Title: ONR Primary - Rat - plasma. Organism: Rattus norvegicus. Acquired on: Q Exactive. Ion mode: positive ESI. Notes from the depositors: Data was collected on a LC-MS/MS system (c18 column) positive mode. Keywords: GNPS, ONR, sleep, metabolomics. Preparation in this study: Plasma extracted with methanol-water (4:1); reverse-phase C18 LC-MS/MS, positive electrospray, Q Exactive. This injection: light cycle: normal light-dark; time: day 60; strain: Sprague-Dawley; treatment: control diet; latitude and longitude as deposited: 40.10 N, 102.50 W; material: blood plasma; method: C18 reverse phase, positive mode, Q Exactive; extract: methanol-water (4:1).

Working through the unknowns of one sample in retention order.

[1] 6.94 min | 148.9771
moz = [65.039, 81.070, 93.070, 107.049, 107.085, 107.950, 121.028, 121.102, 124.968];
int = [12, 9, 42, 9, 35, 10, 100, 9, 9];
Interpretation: Reads as inorganic or metal-containing ion. A better scan would help confirm this.

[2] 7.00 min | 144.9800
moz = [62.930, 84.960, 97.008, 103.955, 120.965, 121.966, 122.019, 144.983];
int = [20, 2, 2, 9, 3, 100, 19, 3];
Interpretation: Reads as inorganic or metal-containing ion.

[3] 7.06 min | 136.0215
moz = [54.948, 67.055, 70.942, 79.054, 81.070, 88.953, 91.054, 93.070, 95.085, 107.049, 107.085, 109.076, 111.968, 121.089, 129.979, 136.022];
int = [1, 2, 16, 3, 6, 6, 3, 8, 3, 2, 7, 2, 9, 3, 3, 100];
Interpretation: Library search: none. No confident formula.

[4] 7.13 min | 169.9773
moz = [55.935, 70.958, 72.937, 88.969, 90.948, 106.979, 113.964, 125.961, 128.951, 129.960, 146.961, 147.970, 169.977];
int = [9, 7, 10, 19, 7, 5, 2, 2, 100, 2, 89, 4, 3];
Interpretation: Reads as inorganic or metal-containing ion.

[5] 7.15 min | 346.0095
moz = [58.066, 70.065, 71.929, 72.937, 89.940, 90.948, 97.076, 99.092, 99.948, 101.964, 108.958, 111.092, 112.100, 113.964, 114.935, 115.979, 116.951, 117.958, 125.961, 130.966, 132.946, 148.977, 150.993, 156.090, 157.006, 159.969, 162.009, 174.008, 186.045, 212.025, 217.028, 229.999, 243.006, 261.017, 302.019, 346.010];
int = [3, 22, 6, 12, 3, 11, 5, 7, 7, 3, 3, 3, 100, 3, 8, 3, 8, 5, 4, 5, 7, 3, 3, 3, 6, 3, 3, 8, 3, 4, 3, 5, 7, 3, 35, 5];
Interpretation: Likely iron adduct ion: FeC10H14N2O8+.

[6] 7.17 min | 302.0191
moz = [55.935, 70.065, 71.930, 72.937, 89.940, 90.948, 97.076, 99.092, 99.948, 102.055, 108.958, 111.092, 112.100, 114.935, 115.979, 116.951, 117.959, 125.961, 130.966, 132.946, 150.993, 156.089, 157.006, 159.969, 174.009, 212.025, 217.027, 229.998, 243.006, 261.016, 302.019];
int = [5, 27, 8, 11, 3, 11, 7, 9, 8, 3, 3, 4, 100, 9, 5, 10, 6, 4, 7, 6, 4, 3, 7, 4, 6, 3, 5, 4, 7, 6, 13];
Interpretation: Reads as inorganic or metal-containing ion. A better scan would help confirm this.

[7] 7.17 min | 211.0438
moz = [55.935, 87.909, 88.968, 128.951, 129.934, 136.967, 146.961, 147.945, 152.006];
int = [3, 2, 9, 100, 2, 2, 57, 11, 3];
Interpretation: Reads as inorganic or metal-containing ion.

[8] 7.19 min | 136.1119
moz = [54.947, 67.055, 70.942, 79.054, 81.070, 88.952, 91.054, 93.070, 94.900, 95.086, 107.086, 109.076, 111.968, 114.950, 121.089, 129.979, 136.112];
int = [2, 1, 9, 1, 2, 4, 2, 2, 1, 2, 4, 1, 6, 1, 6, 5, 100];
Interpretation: The ion is C9H14N+.
